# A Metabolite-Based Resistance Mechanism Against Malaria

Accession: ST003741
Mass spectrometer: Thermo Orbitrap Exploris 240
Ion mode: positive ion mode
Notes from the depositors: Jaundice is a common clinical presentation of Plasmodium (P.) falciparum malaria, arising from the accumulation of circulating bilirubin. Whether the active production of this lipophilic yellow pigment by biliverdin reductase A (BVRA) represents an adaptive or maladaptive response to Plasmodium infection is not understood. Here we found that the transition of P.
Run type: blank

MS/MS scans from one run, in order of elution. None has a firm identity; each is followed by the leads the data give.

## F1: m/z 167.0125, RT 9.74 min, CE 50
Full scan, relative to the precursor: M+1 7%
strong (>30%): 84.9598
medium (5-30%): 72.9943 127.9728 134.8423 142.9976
Reads as inorganic or metal-containing ion.

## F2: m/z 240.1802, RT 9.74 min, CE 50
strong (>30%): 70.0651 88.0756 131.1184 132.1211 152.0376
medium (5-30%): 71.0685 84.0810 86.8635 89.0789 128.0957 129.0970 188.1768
No confident match or formula. The spectrum may be mixed.

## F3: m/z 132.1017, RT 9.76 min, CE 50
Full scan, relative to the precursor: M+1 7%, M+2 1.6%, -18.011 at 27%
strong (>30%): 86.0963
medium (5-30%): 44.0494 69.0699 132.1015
[M+H]+ of C6H13NO2; probably Leucine, CC(C)CC(N)C(=O)O or a near isomer. Class: Carboxylic acids and derivatives.
Peaks:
- 44.0494: C2H6N+ (loss of C4H8O2)
- 69.0699: C5H9+ (loss of CH5NO2)
- 86.0963: C5H12N+ (loss of CH2O2)
- 132.1015: precursor
Possible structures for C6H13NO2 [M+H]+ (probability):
- Leucine, CC(C)CC(N)C(=O)O: 0.82
- none of these: 0.18

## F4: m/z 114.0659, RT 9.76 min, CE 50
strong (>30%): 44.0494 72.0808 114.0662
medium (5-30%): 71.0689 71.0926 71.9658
No confident match or formula. The spectrum may be mixed.

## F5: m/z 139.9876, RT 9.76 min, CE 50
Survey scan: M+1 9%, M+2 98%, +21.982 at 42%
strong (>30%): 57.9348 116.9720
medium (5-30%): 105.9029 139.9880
Reads as inorganic or metal-containing ion. A better scan would help confirm this.

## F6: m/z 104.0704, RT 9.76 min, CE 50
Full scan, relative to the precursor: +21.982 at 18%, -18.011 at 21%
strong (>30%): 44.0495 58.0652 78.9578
Ion C4H10NO2+, likely [M+H]+ of C4H9NO2; structure open.
Peaks:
- 44.0495: C2H6N+ (loss of C2H4O2)
- 58.0652: C3H8N+ (loss of CH2O2)
Possible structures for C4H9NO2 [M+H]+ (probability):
- N-Ethylglycine, CCNCC(=O)O: 0.25
- Dimethylglycine, CN(C)CC(=O)O: 0.06
- Methyl L-alaninate, COC(=O)C(C)N: 0.04
- none of these: 0.65

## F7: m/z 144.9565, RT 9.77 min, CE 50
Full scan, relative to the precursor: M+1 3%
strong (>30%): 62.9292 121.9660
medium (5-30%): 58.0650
Reads as inorganic or metal-containing ion.

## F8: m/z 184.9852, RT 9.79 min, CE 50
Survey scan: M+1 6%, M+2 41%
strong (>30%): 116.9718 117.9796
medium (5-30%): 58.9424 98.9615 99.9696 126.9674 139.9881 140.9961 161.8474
Reads as inorganic or metal-containing ion.

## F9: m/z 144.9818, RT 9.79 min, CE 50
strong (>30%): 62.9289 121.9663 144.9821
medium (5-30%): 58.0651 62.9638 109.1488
Reads as inorganic or metal-containing ion. The spectrum may be mixed.

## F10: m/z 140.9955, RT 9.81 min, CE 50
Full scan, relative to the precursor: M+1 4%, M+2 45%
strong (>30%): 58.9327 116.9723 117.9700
Reads as inorganic or metal-containing ion. A better scan would help confirm this.

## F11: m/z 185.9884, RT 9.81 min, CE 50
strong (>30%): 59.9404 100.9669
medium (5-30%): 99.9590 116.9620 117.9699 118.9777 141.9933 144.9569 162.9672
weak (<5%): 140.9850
Reads as inorganic or metal-containing ion. The spectrum may be mixed.

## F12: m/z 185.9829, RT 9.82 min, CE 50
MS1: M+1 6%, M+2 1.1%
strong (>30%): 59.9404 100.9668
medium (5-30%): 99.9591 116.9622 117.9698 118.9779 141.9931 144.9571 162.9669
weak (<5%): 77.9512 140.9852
Reads as inorganic or metal-containing ion.

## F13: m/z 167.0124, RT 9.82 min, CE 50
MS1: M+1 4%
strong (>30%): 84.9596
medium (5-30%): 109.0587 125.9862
Probably not a sample metabolite as such: calcium adduct ion, CaC5H7N2O2+. A better scan would help confirm this.

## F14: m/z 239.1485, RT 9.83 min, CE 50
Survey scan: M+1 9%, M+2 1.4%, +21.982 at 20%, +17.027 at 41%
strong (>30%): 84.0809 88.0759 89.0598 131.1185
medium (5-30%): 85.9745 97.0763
Unassigned.

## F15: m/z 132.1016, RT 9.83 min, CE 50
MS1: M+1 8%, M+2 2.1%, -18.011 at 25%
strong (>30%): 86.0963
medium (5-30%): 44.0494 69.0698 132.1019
[M+H]+ of C6H13NO2; probably Leucine, CC(C)CC(N)C(=O)O or a near isomer. Class: Carboxylic acids and derivatives.
Peaks:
- 44.0494: C2H6N+ (loss of C4H8O2)
- 69.0698: C5H9+ (loss of CH5NO2)
- 86.0963: C5H12N+ (loss of CH2O2)
- 132.1019: precursor
Possible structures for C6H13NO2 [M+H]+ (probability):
- Leucine, CC(C)CC(N)C(=O)O: 0.82
- none of these: 0.18

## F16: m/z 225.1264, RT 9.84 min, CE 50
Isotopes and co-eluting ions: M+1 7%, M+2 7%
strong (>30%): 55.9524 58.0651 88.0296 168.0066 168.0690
Composition C8H21N2O3S+; not identified further. A better scan would help confirm this.
Peaks:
- 58.0651: C3H8N+
- 168.0690: C5H14NO3S+ (loss of C3H7N)
Possible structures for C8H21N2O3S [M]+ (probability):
- 3-aminopropyl-dimethyl-(3-sulfopropyl)azanium, C[N+](C)(CCCN)CCCS(=O)(=O)O: 0.30
- none of these: 0.70

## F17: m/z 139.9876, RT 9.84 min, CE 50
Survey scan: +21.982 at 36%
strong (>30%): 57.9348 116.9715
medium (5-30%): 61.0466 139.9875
Reads as inorganic or metal-containing ion. A better scan would help confirm this.

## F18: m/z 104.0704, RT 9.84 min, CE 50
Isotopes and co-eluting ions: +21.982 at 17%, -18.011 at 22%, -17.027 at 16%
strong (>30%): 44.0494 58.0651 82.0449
Ion C4H10NO2+, likely [M+H]+ of C4H9NO2; structure open.
Peaks:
- 44.0494: C2H6N+ (loss of C2H4O2)
- 58.0651: C3H8N+ (loss of CH2O2)
Possible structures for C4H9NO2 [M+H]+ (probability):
- Dimethylglycine, CN(C)CC(=O)O: 0.26
- N-Ethylglycine, CCNCC(=O)O: 0.05
- Methyl L-alaninate, COC(=O)C(C)N: 0.04
- none of these: 0.65

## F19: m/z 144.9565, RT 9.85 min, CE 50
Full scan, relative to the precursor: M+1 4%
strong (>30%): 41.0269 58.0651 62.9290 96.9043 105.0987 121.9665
Reads as inorganic or metal-containing ion. A better scan would help confirm this.
